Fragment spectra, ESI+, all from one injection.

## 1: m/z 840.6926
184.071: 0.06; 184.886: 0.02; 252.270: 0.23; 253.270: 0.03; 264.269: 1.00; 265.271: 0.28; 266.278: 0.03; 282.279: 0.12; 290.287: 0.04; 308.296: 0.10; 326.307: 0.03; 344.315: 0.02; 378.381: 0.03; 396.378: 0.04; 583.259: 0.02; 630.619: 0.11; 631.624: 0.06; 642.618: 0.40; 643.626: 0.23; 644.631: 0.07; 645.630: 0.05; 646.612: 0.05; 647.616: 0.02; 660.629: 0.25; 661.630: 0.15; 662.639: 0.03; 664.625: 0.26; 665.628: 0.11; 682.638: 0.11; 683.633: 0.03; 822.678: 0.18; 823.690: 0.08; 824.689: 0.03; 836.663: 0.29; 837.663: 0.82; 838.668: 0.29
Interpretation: Ion C49H94NO9+, likely [M+H]+ of C49H93NO9; structure open. Likely class: Sphingolipids. It comes off at 9.4 min.
Peaks:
  682.638 C42H84NO5+ (C7H10O4 lost)
  664.625 C42H82NO4+ (C7H12O5 lost)
  661.630 C47H81O+ (C2H13NO8 lost)
  660.629 C43H82NO3+ (C6H12O6 lost)
  643.626 C40H83O5+ (C9H11NO4 lost)
  630.619 C42H80NO2+
  308.296 C20H38NO+
  282.279 C18H36NO+
  264.269 C18H34N+
  252.270 C17H34N+

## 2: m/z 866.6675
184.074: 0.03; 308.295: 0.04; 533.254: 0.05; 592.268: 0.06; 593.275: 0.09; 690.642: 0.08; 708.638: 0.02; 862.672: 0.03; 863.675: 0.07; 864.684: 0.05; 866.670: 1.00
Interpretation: Tentative composition C48H93NNaO10+. This ion alone may not settle the call. It comes off at 9.0 min.

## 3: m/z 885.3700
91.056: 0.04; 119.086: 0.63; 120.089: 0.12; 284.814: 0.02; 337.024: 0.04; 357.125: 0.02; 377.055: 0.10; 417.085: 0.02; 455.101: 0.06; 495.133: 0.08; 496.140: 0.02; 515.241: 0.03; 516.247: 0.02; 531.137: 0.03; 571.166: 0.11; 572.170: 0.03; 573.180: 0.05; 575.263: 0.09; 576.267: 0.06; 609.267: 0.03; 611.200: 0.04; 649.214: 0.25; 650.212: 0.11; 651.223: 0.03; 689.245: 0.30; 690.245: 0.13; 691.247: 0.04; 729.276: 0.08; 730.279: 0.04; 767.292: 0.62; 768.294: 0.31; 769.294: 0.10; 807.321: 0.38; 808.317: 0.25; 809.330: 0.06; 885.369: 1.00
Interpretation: [M+H]+ of C53H58O8P2; best candidate, uncertain: CC(C)(c1ccccc1)c1ccc(OP2(=O)OCC3(CO2)COP(=O)(Oc2ccc(C(C)(C)c4ccccc4)cc2C(C)(C)c2ccccc2)OC3)c(C(C)(C)c2ccccc2)c1. It comes off at 9.3 min.
Peaks:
  885.369 precursor
  807.321 C47H53O8P2+ (C6H6 lost)
  768.294 C51H46O3P2+•
  729.276 C41H47O8P2+ (C12H12 lost)
  651.223 C42H37O3P2+
  611.200 C39H32O5P+
  573.180 C29H35O8P2+
  571.166 C29H33O8P2+
  531.137 C33H24O5P+
  495.133 C23H29O8P2+
  377.055 C14H19O8P2+
  337.024 C11H15O8P2+
  119.086 C9H11+
Ranked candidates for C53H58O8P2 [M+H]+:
  0.55 CC(C)(c1ccccc1)c1ccc(OP2(=O)OCC3(CO2)COP(=O)(Oc2ccc(C(C)(C)c4ccccc4)cc2C(C)(C)c2ccccc2)OC3)c(C(C)(C)c2ccccc2)c1
  0.45 not listed

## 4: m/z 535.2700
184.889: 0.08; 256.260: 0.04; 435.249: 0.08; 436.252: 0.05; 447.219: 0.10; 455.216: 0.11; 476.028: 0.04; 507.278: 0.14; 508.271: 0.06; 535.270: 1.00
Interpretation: Tentative composition C32H39O7+. This ion alone may not settle the call. It comes off at 8.8 min.

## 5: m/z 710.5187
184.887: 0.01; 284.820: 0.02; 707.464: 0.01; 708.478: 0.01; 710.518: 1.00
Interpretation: The ion is C38H73NNaO9+. This ion alone may not settle the call. It comes off at 9.1 min.

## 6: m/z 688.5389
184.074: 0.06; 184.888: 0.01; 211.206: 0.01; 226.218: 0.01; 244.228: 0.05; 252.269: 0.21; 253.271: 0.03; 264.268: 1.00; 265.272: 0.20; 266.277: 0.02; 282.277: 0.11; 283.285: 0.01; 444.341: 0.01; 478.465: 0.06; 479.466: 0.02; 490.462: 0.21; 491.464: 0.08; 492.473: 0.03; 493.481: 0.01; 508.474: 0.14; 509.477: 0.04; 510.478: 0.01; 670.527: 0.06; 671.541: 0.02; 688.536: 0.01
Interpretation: Tentatively the lipid HexCer 32:1;O3 (C38H73NO9, [M+H]+). It comes off at 9.1 min.
Peaks:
  688.536 precursor
  670.527 C38H72NO8+ (H2O lost)
  508.474 C32H62NO3+ (C6H12O6 lost)
  490.462 C32H60NO2+ (C6H14O7 lost)
  264.268 C18H34N+
  252.269 C17H34N+
  244.228 C14H30NO2+

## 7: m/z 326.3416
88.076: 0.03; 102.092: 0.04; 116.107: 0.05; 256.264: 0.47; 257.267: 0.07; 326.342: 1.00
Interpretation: Ion C21H44NO+, likely [M+H]+ of C21H43NO; structure open. Likely class: Fatty Acyls. It comes off at 9.1 min.
Peaks:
  326.342 precursor
  256.264 C16H34NO+ (C5H10 lost)
  116.107 C6H14NO+
  102.092 C5H12NO+
  88.076 C4H10NO+
Ranked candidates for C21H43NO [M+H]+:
  0.16 amylamine-C16:0, CCCCCCCCCCCCCCCC(=O)NCCCCC
  0.10 N-(3-methylbutyl)hexadecanamide, CCCCCCCCCCCCCCCC(=O)NCCC(C)C
  0.06 CCCCCCCCCCCCCCCC(=O)NCC(C)CC (in silico)
  0.68 not listed

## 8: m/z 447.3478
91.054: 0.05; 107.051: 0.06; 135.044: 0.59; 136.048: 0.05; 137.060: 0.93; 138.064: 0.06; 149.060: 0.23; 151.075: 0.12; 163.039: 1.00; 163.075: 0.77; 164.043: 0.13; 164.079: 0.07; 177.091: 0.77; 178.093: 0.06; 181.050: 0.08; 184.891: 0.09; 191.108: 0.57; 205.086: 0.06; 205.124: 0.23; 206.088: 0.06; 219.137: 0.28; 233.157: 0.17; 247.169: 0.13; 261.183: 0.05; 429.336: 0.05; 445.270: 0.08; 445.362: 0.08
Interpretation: Candidate ion formulas, none certain: C28H47O4+, score 0.93. Top candidate: [M+H]+ of C28H46O4. Under C28H47O4+: fragment formulas: 429.336 C28H45O3+, 247.169 C16H23O2+, 205.086 C12H13O3+, 191.108 C12H15O2+, 181.050 C9H9O4+, 177.091 C11H13O2+, 163.075 C10H11O2+, 163.039 C9H7O3+, 149.060 C9H9O2+, 137.060 C8H9O2+, 135.044 C8H7O2+, 91.054 C7H7+. It comes off at 9.0 min.

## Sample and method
Organism: Kyphosus hawaiiensis
MS platform: maXis
Preparation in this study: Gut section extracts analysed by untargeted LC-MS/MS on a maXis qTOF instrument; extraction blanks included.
Sample metadata: treatment: wild diet; material: gut (foregut or midgut); setting: wild-caught
Dataset: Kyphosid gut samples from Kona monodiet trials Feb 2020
